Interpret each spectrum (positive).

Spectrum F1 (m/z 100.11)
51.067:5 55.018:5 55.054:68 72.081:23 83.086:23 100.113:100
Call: No confident match or formula. tR 9.6 min.

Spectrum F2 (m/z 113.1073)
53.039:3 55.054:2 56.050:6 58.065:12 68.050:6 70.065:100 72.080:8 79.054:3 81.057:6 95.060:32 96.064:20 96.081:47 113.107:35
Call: Fragments with one fitting formula: 96.081 C6H10N+, 72.080 C4H10N+, 70.065 C4H8N+, 68.050 C4H6N+, 58.065 C3H8N+. Often a marker: 70.065 (proline immonium); isomers are possible. tR 8.3 min.

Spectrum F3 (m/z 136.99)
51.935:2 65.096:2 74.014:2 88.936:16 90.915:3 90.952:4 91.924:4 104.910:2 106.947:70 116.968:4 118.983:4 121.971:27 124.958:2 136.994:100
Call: Likely inorganic or metal-containing ion. tR 8.9 min.

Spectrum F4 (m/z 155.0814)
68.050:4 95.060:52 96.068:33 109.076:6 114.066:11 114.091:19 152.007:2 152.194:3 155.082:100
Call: Fragments with one fitting formula: 114.066 C4H8N3O+, 109.076 C6H9N2+, 95.060 C5H7N2+, 68.050 C4H6N+. tR 8.3 min.

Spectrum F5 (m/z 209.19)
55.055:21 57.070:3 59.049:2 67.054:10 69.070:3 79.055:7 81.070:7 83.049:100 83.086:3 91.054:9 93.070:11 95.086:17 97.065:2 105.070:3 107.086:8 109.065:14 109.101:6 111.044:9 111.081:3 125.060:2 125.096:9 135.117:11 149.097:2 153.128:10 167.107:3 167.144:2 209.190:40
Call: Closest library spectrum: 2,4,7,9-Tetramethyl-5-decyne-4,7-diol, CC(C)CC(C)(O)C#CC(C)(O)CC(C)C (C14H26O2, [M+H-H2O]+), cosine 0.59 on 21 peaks; too weak to name it. Fragments with one fitting formula: 109.065 C7H9O+, 95.086 C7H11+, 93.070 C7H9+, 83.049 C5H7O+, 55.055 C4H7+. tR 3.7 min.

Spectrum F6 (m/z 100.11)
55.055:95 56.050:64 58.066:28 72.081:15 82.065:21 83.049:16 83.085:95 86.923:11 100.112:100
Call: Fragments with one fitting formula: 83.085 C6H11+. tR 4.9 min.

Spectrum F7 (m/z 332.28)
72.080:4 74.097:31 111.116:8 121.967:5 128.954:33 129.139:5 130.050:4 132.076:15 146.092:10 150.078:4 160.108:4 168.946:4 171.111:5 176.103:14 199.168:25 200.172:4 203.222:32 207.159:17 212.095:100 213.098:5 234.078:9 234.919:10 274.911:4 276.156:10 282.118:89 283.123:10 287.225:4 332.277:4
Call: Fragments with one fitting formula: 111.116 C8H15+, 74.097 C4H12N+. tR 12.4 min.

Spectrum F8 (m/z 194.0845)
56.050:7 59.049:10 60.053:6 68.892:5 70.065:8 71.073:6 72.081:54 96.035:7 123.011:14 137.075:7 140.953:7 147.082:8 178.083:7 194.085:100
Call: Fragments with one fitting formula: 72.081 C4H10N+, 70.065 C4H8N+, 59.049 C3H7O+, 56.050 C3H6N+. Often a marker: 70.065 (proline immonium); isomers are possible. tR 24.0 min.

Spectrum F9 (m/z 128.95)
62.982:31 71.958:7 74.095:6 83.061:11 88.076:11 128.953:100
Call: Unassigned. tR 14.3 min.

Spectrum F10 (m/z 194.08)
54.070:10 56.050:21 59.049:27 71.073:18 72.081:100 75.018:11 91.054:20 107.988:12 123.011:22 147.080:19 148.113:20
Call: Fragments with one fitting formula: 91.054 C7H7+, 72.081 C4H10N+, 59.049 C3H7O+, 56.050 C3H6N+. Often a marker: 91.054 (benzyl or tropylium); isomers are possible. tR 8.6 min.

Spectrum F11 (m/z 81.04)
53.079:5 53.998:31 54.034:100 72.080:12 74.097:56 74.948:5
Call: Unassigned. tR 13.1 min.

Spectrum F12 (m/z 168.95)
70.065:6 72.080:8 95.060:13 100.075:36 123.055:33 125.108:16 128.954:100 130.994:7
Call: Unassigned. tR 11.1 min.

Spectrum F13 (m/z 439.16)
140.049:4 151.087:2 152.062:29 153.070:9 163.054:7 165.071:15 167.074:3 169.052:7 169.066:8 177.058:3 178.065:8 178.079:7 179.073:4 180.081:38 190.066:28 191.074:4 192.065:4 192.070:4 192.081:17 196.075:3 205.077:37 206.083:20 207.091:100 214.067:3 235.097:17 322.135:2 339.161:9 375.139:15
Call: Likely calcium adduct ion: CaC15H31N2O10+. tR 3.7 min.

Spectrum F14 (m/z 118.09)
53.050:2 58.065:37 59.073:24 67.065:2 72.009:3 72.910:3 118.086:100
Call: No confident match or formula. tR 1.7 min.

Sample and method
Sample origin: Homo sapiens
Acquired on: Q Exactive
Preparation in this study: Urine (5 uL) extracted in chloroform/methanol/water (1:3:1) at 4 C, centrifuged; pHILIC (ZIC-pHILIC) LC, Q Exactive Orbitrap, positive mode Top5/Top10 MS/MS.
Sample: material: urine; clinical group: resistant hypertension patients; smoking: NonSmoker; extract: chloroform/methanol/water (1:3:1); method: pHILIC, Q Exactive, positive mode MS/MS
Data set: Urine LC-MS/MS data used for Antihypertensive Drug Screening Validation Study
